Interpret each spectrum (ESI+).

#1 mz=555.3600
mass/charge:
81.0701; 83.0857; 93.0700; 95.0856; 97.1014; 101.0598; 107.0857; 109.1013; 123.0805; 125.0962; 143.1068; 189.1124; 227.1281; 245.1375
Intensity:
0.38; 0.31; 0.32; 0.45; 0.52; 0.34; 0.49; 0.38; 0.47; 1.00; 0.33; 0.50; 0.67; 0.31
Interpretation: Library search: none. No formula scored well. By mass alone: 107.0857 C8H11+, 97.1014 C7H13+, 95.0856 C7H11+. Elutes at 3.6 min.

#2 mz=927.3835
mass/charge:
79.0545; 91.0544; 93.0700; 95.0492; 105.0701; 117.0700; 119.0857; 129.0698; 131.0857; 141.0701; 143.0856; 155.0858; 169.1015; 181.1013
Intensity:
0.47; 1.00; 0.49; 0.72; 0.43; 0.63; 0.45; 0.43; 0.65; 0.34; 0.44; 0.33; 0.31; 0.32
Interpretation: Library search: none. No formula scored well. By mass alone: 131.0857 C10H11+, 117.0700 C9H9+, 91.0544 C7H7+. Possible markers: 91.0544 (benzyl or tropylium). Elutes at 3.6 min.

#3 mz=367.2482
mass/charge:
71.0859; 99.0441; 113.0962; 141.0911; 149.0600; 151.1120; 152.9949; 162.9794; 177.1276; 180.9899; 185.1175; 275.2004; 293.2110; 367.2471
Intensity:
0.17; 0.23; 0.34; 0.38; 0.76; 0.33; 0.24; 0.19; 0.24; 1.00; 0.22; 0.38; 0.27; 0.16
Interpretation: C21H35O5+; most likely C21H34O5 as [M+H]+. No structure assigned. A better scan would help confirm this. Confidence 0.77. Elutes at 3.7 min.

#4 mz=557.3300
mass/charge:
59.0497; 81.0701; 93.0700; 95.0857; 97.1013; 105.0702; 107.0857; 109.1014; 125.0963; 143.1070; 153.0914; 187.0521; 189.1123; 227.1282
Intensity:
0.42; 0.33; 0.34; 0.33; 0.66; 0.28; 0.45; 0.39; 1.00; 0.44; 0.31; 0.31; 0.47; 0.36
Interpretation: Tentative composition C29H49O10+. Another ion of the same compound would help confirm this. Confidence 0.58. Elutes at 3.7 min.

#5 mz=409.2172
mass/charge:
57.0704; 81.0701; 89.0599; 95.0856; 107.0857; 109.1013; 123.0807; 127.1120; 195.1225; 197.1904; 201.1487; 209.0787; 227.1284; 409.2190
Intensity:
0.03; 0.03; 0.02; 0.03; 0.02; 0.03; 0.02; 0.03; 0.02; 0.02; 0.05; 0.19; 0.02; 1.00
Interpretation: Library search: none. No formula scored well. By mass alone: 109.1013 C8H13+, 95.0856 C7H11+, 57.0704 C4H9+. Elutes at 3.7 min.

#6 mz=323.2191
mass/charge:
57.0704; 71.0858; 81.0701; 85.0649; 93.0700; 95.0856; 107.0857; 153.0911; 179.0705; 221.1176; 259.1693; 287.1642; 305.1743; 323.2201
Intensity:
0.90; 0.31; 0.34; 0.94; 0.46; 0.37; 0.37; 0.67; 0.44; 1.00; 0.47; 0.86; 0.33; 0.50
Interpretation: Tentative composition C19H31O4+. Confidence 0.56. Elutes at 3.6 min.

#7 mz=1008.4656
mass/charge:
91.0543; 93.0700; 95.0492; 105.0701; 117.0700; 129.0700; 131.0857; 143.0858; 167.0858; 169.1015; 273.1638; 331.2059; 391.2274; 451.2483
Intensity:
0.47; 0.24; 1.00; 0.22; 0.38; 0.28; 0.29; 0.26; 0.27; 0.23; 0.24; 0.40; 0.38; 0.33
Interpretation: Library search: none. No formula scored well. By mass alone: 131.0857 C10H11+, 117.0700 C9H9+, 91.0543 C7H7+. Possible markers: 91.0543 (benzyl or tropylium). Elutes at 3.7 min.

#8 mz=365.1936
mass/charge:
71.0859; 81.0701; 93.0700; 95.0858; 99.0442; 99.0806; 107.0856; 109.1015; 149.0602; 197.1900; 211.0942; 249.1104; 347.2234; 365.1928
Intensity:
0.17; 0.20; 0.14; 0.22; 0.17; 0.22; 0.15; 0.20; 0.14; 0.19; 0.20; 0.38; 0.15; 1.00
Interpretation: C18H30NaO6+; most likely C18H30O6 as [M+Na]+. No structure assigned. Another ion of the same compound would help confirm this. Confidence 0.81. Elutes at 3.7 min.

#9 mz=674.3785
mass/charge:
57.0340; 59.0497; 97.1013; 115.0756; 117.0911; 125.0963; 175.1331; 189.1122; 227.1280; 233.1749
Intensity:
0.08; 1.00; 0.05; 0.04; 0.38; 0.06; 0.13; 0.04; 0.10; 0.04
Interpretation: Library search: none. No formula scored well. By mass alone: 59.0497 C3H7O+, 57.0340 C3H5O+. Elutes at 3.7 min.

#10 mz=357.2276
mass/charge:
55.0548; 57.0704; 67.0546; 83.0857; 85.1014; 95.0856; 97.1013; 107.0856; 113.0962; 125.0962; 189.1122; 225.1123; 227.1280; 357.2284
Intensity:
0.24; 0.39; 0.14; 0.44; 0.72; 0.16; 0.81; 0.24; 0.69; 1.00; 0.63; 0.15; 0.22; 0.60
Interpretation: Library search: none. Candidate ion formulas, none certain: C19H33O6+ (score 0.74, explains 100%). If right, neutral C19H32O6, [M+H]+. By mass alone: 97.1013 C7H13+, 85.1014 C6H13+, 83.0857 C6H11+. Elutes at 3.6 min.

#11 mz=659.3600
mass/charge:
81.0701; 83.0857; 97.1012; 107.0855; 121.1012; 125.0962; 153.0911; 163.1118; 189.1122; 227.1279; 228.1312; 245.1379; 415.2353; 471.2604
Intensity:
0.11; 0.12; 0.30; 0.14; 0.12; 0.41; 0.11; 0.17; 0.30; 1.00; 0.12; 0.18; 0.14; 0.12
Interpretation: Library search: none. No formula scored well. By mass alone: 107.0855 C8H11+, 97.1012 C7H13+, 83.0857 C6H11+. Elutes at 3.6 min.

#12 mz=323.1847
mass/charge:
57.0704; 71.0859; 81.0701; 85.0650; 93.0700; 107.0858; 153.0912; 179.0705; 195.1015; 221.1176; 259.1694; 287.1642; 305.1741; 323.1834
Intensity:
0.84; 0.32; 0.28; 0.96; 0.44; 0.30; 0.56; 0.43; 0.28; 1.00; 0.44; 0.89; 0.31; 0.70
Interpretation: Tentative composition C18H27O5+. A better scan would help confirm this. Confidence 0.71. Elutes at 3.6 min.

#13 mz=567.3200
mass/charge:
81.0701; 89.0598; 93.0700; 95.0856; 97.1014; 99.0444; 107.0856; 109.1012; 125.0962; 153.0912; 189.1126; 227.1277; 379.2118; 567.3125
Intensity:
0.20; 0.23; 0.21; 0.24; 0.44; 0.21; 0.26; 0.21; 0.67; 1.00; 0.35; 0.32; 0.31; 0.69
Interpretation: Tentative composition C30H47O10+. Another ion of the same compound would help confirm this. Confidence 0.73. Elutes at 3.6 min.

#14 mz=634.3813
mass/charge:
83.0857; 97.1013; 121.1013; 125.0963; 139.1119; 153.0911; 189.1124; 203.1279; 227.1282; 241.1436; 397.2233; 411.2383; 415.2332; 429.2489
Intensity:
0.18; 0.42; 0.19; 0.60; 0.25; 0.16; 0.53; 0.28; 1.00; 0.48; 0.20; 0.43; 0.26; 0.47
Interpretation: Tentative composition C31H56NO12+. Elutes at 3.7 min.

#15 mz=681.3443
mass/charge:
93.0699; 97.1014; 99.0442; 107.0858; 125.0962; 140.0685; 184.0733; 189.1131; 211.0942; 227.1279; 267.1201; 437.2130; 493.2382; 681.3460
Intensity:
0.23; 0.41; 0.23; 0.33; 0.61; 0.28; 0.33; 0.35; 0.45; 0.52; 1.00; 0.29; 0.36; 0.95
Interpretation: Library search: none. No formula scored well. By mass alone: 107.0858 C8H11+, 97.1014 C7H13+, 93.0699 C7H9+. Elutes at 3.6 min.

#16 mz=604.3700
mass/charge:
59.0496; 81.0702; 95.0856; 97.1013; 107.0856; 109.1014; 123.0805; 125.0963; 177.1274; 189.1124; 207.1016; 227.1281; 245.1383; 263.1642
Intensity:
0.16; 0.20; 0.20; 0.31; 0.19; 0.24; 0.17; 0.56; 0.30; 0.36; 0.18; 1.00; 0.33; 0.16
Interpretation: Tentative composition C30H54NO11+. Elutes at 3.7 min.

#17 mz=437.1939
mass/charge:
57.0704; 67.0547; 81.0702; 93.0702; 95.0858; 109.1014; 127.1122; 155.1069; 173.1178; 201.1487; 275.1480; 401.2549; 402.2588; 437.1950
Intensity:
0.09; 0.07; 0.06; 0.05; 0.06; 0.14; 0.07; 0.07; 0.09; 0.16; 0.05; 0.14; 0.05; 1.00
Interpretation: C21H34KO7+; most likely C21H34O7 as [M+K]+. No structure assigned. A better scan would help confirm this. Confidence 0.75. Elutes at 3.6 min.

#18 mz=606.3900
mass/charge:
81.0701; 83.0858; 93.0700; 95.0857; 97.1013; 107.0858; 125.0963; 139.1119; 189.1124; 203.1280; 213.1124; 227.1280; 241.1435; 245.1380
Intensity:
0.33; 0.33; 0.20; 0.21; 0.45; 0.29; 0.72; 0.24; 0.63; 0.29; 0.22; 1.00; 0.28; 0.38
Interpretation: Tentative composition C30H56NO11+. Elutes at 3.7 min.

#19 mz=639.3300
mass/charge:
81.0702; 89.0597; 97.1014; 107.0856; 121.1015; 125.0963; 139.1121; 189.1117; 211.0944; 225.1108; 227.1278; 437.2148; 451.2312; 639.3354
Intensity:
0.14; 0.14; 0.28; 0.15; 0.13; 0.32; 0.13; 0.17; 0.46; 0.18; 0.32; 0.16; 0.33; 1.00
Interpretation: Tentative composition C31H52NaO12+. Elutes at 3.7 min.

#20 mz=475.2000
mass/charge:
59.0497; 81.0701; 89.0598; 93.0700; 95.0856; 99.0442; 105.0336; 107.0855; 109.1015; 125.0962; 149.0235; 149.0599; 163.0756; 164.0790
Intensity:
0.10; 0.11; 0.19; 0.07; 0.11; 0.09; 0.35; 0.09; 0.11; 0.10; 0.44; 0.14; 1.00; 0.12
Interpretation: C25H31O9+; most likely C25H30O9 as [M+H]+. No structure assigned. Confidence 0.74. Elutes at 3.6 min.
Structure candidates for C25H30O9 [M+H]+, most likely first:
O=C(OCCOCCOCCOCCOCCOC(=O)c1ccccc1)C(=O)c1ccccc1 (16%)
something else (84%)

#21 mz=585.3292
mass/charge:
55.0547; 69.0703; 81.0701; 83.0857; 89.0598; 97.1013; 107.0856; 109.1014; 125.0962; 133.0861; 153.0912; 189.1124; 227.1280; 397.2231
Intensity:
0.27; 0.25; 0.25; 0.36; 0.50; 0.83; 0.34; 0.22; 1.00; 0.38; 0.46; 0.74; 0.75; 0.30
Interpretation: Tentative composition C30H49O11+. Elutes at 3.6 min.

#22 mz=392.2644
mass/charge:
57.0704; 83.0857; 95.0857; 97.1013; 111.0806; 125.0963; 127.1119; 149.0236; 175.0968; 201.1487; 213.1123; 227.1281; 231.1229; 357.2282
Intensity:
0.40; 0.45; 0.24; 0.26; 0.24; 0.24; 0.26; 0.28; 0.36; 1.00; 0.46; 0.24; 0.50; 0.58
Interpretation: Tentative composition C19H38NO7+. Elutes at 3.6 min.

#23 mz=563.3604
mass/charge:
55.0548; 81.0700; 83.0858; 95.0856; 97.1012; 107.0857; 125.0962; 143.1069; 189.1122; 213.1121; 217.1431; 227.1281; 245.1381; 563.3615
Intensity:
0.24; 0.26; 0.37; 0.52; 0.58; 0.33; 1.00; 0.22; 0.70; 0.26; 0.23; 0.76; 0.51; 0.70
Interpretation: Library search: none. Candidate ion formulas, none certain: C32H51O8+ (score 0.27, explains 100%). By mass alone: 97.1012 C7H13+, 95.0856 C7H11+, 83.0858 C6H11+. Elutes at 3.6 min.

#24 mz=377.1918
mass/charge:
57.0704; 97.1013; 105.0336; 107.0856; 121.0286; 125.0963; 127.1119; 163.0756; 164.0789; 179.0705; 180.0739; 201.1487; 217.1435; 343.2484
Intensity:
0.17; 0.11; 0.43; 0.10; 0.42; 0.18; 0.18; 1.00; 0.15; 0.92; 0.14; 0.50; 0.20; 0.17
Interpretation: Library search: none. No formula scored well. By mass alone: 107.0856 C8H11+, 97.1013 C7H13+, 57.0704 C4H9+. Elutes at 3.7 min.

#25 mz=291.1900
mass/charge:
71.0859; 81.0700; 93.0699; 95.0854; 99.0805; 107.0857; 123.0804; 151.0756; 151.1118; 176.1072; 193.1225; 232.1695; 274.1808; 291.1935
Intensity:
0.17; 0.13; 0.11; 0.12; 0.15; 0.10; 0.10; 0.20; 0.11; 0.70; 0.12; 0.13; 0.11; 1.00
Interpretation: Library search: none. Candidate ion formulas, none certain: C13H27N2O5+ (score 0.11, explains 82%). By mass alone: 95.0854 C7H11+, 81.0700 C6H9+, 71.0859 C5H11+. Elutes at 3.6 min.

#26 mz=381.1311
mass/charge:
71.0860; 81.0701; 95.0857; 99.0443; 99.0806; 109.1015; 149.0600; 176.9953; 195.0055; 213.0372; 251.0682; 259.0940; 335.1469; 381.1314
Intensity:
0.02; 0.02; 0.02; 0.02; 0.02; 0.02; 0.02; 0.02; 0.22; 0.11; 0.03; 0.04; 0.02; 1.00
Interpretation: C20H22NaO6+; most likely C20H22O6 as [M+Na]+. No structure assigned. Confidence 0.80. Elutes at 3.7 min.
Structure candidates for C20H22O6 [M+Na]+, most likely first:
Triethylene glycol dibenzoate, O=C(OCCOCCOCCOC(=O)c1ccccc1)c1ccccc1 (26%)
O=Cc1ccccc1OCCOCCOCCOc1ccccc1C=O (3%)
something else (71%)

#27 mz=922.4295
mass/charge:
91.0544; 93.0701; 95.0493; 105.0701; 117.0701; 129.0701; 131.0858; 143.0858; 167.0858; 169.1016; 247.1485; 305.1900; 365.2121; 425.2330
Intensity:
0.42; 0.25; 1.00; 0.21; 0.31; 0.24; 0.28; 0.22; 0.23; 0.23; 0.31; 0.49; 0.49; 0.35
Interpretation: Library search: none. No formula scored well. By mass alone: 131.0858 C10H11+, 117.0701 C9H9+, 91.0544 C7H7+. Possible markers: 91.0544 (benzyl or tropylium). Elutes at 3.6 min.

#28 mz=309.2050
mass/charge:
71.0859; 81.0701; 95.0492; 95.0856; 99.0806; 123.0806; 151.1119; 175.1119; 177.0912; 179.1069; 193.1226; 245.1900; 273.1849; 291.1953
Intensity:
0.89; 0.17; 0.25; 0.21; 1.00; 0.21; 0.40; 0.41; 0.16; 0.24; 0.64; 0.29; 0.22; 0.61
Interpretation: A weak lead: FA 18:4;O2, C18H28O4, [M+H]+. Confidence 0.68. Elutes at 3.7 min.

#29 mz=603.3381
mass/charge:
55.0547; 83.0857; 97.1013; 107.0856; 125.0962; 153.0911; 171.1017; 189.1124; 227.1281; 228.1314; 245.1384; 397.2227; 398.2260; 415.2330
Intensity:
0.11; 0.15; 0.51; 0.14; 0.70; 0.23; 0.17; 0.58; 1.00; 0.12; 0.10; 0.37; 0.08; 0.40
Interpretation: Tentative composition C30H51O12+. Elutes at 3.6 min.

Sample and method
Source: Homo sapiens
Mass spectrometer: Q Exactive
Study design: Untargeted metabolomics of samples from infants, covering stool, oral, arm skin swabs and colostrum collected over the first days to two weeks of life. The design allows comparison of body sites and of collection days, with solvent blanks and standard mixes as controls.
Method: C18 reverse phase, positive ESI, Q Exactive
Material: arm skin swab
Time: day 3
Extract: ethanol-water (9:1)
Keywords: SEED, untargeted metabolomics, fecal
Repository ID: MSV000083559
